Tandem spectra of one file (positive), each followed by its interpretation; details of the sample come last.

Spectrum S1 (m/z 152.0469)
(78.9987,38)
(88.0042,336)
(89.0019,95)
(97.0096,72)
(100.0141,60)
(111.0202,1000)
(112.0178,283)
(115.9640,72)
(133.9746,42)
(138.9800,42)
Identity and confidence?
Ion formula probably C6H11KNO+. This ion alone may not settle the call. Retention 9.3 min.
Fragment ions: 111.0202 = C4H8KO+ (C2H3N lost)

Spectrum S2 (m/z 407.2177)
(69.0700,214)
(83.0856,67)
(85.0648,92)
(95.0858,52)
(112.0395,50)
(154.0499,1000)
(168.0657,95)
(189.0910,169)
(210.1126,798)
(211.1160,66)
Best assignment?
Formula candidates: C21H31N2O6+, score 0.67. Assuming C21H31N2O6+: peaks explained: 210.1126 C11H16NO3+, 189.0910 C12H13O2+, 168.0657 C8H10NO3+, 154.0499 C7H8NO3+, 112.0395 C5H6NO2+, 95.0858 C7H11+, 85.0648 C5H9O+, 83.0856 C6H11+, 69.0700 C5H9+. Retention 9.5 min.

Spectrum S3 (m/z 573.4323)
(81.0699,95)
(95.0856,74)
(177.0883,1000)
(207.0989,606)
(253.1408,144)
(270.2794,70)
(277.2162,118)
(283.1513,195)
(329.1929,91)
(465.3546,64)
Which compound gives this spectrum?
Low-mass fragments fit 95.0856 C7H11+, 81.0699 C6H9+. Retention 9.5 min.

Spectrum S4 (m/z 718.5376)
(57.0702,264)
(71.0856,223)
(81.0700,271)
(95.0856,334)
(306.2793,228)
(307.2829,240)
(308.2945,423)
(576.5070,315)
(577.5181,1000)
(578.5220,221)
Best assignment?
Ion formula probably C39H77NO8P+. Class: Glycerophospholipids. Retention 9.2 min.
Fragment ions: 577.5181 = C37H69O4+; 308.2945 = C20H38NO+; 306.2793 = C20H36NO+; 95.0856 = C7H11+; 81.0700 = C6H9+; 71.0856 = C5H11+; 57.0702 = C4H9+

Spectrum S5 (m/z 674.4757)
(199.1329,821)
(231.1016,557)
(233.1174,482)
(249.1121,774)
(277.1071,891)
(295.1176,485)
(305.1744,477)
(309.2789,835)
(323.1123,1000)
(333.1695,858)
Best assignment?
Formula candidates: C36H69NO8P+, score 0.78. If right, neutral C36H68NO8P, [M+H]+. Assuming C36H69NO8P+: assigned ions: 333.1695 C19H25O5+, 309.2789 C20H37O2+, 305.1744 C18H25O4+, 277.1071 C15H17O5+, 249.1121 C14H17O4+, 233.1174 C14H17O3+, 231.1016 C14H15O3+, 199.1329 C11H19O3+. Retention 9.5 min.

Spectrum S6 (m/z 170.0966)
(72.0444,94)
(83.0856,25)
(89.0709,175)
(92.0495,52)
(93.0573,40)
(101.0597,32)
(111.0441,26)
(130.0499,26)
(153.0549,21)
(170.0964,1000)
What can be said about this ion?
Ion formula C12H12N+; adduct and structure open. Retention 9.3 min.

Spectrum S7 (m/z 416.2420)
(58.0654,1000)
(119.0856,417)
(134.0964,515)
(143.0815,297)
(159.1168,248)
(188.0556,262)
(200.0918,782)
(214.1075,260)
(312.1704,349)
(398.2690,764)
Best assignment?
C24H34NO5+; most likely C24H33NO5 as [M+H]+. No structure assigned. A better scan would help confirm this. Retention 9.4 min.
Fragment ions: 214.1075 = C10H16NO4+; 200.0918 = C9H14NO4+; 188.0556 = C7H10NO5+; 159.1168 = C12H15+; 134.0964 = C9H12N+; 119.0856 = C9H11+; 58.0654 = C3H8N+

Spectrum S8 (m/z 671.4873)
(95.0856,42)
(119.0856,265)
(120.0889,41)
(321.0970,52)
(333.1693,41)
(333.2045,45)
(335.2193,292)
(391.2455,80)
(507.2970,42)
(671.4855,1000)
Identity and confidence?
Ion formula probably C39H68NaO7+. A better scan would help confirm this. Retention 9.5 min.
Fragment ions: 671.4855 = C39H68NaO7+ (precursor); 391.2455 = C21H36NaO5+; 335.2193 = C18H32NaO4+; 333.2045 = C18H30NaO4+; 333.1693 = C19H25O5+; 119.0856 = C9H11+; 95.0856 = C7H11+

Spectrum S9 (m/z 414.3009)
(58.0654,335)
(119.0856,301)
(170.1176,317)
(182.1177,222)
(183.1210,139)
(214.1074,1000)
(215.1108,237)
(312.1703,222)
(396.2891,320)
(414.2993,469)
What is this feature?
C26H40NO3+; most likely C26H39NO3 as [M+H]+. No structure assigned. Retention 9.3 min.
Fragment ions: 414.2993 = C26H40NO3+ (precursor); 396.2891 = C26H38NO2+ (H2O lost); 182.1177 = C10H16NO2+; 170.1176 = C9H16NO2+; 119.0856 = C9H11+; 58.0654 = C3H8N+
Structure candidates for C26H39NO3 [M+H]+, most likely first: 8% CC=C(C)C1C=CC2CC(C)CC(C)C2C1C(O)=C1C(=O)C(C(C)CC)N(C)C1=O; 8% Trichobotrysin E, CC=C(C)C1C(C)=CC2CCCC(C)C2C1C(O)=C1C(=O)C(C(C)CC)N(C)C1=O; 84% not listed

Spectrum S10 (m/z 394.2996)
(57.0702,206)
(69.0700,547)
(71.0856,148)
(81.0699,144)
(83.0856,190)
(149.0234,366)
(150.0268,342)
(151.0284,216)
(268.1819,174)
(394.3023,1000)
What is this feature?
Low-mass fragments fit 83.0856 C6H11+, 81.0699 C6H9+, 71.0856 C5H11+, 69.0700 C5H9+, 57.0702 C4H9+. Retention 9.3 min.

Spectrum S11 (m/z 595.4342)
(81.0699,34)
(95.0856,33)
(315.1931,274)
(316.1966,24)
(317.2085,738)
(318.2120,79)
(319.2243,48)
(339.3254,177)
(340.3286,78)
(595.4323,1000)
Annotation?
Ion formula probably C36H60NaO5+. Retention 9.6 min.
Fragment ions: 595.4323 = C36H60NaO5+ (precursor); 339.3254 = C22H43O2+; 319.2243 = C18H32NaO3+; 317.2085 = C18H30NaO3+; 315.1931 = C18H28NaO3+; 95.0856 = C7H11+; 81.0699 = C6H9+

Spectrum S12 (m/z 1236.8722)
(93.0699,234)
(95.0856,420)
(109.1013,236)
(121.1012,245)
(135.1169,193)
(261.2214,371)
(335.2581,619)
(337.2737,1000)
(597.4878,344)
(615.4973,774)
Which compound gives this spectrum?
Low-mass fragments fit 135.1169 C10H15+, 121.1012 C9H13+, 109.1013 C8H13+, 95.0856 C7H11+, 93.0699 C7H9+. Retention 9.5 min.

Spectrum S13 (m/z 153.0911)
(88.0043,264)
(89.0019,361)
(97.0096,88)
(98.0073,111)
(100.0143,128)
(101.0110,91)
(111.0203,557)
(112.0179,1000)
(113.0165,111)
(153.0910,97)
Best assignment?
Ion formula C9H13O2+; adduct and structure open. A better scan would help confirm this. Much of the strong signal is not assigned to this ion. Retention 9.3 min.

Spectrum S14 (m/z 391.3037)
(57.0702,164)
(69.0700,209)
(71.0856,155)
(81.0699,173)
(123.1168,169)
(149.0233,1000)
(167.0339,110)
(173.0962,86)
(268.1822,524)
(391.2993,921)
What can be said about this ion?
Low-mass fragments fit 123.1168 C9H15+, 81.0699 C6H9+, 71.0856 C5H11+, 69.0700 C5H9+, 57.0702 C4H9+. Retention 9.4 min.

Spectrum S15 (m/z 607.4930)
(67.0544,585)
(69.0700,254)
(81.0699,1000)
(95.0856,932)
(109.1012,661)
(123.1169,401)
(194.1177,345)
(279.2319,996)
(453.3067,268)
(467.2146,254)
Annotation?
Ion formula probably C37H67O6+. Retention 9.5 min.
Fragment ions: 279.2319 = C18H31O2+; 123.1169 = C9H15+; 109.1012 = C8H13+; 95.0856 = C7H11+; 81.0699 = C6H9+; 69.0700 = C5H9+; 67.0544 = C5H7+

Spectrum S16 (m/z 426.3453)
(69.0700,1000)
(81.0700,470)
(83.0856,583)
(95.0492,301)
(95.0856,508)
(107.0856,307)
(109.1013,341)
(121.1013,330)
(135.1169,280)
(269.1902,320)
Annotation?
Ion formula probably C29H45O2+. What was isolated is the M+1 isotope of that ion. Retention 9.3 min.

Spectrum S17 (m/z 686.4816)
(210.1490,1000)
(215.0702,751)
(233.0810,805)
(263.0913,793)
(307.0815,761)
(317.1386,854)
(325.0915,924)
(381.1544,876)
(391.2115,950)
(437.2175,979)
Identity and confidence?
Unknown. Retention 9.3 min.

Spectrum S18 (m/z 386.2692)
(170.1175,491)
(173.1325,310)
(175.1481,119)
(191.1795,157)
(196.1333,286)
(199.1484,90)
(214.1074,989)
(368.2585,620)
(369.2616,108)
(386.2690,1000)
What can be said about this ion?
C24H36NO3+; most likely C24H35NO3 as [M+H]+. No structure assigned. Retention 9.5 min.
Fragment ions: 386.2690 = C24H36NO3+ (precursor); 368.2585 = C24H34NO2+ (H2O lost); 199.1484 = C15H19+; 196.1333 = C11H18NO2+; 191.1795 = C14H23+; 175.1481 = C13H19+; 173.1325 = C13H17+; 170.1175 = C9H16NO2+

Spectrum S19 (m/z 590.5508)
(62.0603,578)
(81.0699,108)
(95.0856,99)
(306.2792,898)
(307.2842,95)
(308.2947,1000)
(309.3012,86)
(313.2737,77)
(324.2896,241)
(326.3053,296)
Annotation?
C38H72NO3+; most likely C38H71NO3 as [M+H]+. No structure assigned. Retention 9.4 min.
Fragment ions: 326.3053 = C20H40NO2+; 324.2896 = C20H38NO2+; 313.2737 = C19H37O3+; 308.2947 = C20H38NO+; 306.2792 = C20H36NO+; 95.0856 = C7H11+; 81.0699 = C6H9+; 62.0603 = C2H8NO+

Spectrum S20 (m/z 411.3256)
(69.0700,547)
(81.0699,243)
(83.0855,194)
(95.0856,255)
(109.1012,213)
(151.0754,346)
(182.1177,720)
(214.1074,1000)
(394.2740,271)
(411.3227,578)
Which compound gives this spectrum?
Low-mass fragments fit 151.0754 C9H11O2+, 109.1012 C8H13+, 95.0856 C7H11+, 83.0855 C6H11+, 81.0699 C6H9+, 69.0700 C5H9+. Retention 9.4 min.

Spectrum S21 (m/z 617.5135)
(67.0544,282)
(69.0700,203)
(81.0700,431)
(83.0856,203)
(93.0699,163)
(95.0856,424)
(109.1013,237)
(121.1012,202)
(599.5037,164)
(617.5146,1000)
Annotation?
Ion formula probably C39H69O5+. Retention 9.3 min.
Fragment ions: 617.5146 = C39H69O5+ (precursor); 599.5037 = C39H67O4+ (H2O lost); 121.1012 = C9H13+; 109.1013 = C8H13+; 95.0856 = C7H11+; 93.0699 = C7H9+; 83.0856 = C6H11+; 81.0700 = C6H9+; 69.0700 = C5H9+; 67.0544 = C5H7+

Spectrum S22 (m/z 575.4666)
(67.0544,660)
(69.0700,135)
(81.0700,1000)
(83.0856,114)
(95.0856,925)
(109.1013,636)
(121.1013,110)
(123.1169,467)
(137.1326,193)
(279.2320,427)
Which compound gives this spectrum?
Ion formula probably C36H63O5+. Class: Glycerolipids. Retention 9.2 min.
Fragment ions: 279.2320 = C18H31O2+; 137.1326 = C10H17+; 123.1169 = C9H15+; 121.1013 = C9H13+; 109.1013 = C8H13+; 95.0856 = C7H11+; 83.0856 = C6H11+; 81.0700 = C6H9+; 69.0700 = C5H9+; 67.0544 = C5H7+

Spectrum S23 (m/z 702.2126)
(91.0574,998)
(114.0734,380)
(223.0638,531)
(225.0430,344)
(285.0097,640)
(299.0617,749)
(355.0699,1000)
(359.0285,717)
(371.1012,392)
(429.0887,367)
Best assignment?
Likely siloxane background ion. Retention 9.5 min.

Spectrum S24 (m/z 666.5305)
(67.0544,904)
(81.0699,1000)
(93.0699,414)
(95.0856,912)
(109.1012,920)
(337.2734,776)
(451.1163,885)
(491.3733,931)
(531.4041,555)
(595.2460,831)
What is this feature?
Ion formula probably C39H72NO7+. This ion alone may not settle the call. Retention 9.5 min.
Fragment ions: 491.3733 = C30H51O5+; 337.2734 = C21H37O3+; 109.1012 = C8H13+; 95.0856 = C7H11+; 93.0699 = C7H9+; 81.0699 = C6H9+; 67.0544 = C5H7+

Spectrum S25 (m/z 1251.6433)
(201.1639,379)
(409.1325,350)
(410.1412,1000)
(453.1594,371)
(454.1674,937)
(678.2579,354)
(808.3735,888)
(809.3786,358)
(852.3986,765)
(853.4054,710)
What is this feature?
No confident match or formula. Retention 9.4 min.

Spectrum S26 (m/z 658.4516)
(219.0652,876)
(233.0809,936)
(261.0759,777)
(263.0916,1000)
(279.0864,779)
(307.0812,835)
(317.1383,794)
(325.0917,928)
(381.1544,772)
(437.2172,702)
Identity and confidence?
Ion formula probably C35H64NO10+. Retention 9.3 min.
Fragment ions: 325.0917 = C15H17O8+; 317.1383 = C18H21O5+; 307.0812 = C15H15O7+; 279.0864 = C14H15O6+; 263.0916 = C14H15O5+; 261.0759 = C14H13O5+; 233.0809 = C13H13O4+; 219.0652 = C12H11O4+

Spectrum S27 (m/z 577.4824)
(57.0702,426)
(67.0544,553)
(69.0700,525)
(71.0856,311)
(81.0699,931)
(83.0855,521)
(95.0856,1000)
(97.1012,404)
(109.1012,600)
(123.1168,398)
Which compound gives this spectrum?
Ion formula probably C36H65O5+. Retention 9.5 min.
Fragment ions: 123.1168 = C9H15+; 109.1012 = C8H13+; 97.1012 = C7H13+; 95.0856 = C7H11+; 83.0855 = C6H11+; 81.0699 = C6H9+; 71.0856 = C5H11+; 69.0700 = C5H9+; 67.0544 = C5H7+; 57.0702 = C4H9+

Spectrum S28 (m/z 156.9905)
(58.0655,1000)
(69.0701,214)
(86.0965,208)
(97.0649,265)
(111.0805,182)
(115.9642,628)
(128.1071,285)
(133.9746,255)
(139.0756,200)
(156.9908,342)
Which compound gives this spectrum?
Unassigned. Retention 9.2 min.

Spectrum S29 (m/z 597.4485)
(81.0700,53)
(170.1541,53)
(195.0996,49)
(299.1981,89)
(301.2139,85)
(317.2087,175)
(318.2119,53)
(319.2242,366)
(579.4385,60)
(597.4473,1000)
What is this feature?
C36H62NaO5+; most likely C36H62O5 as [M+Na]+. No structure assigned. Retention 9.5 min.
Fragment ions: 597.4473 = C36H62NaO5+ (precursor); 579.4385 = C36H60NaO4+ (H2O lost); 319.2242 = C18H32NaO3+; 317.2087 = C18H30NaO3+; 301.2139 = C18H30NaO2+; 299.1981 = C18H28NaO2+; 195.0996 = C9H16NaO3+; 81.0700 = C6H9+

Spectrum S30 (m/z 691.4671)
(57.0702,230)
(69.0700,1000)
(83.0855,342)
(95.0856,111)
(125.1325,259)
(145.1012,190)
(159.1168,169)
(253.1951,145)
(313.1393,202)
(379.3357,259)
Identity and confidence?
Low-mass fragments fit 159.1168 C12H15+, 145.1012 C11H13+, 125.1325 C9H17+, 95.0856 C7H11+, 83.0855 C6H11+, 69.0700 C5H9+, 57.0702 C4H9+. Formula candidates: C42H63N2O6+, score 0.18. Retention 9.5 min.

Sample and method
Sample origin: Alternaria
Acquired on: Q Exactive
Study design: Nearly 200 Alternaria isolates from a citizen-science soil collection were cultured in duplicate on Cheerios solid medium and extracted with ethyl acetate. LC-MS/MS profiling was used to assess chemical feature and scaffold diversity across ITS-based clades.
Material: fungal culture extract
Time: 3 weeks
Extract: ethyl acetate
Method: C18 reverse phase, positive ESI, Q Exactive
Title: Chemical and Genetic Fungal Diversity
Tags: LCMS, ALTERNARIA
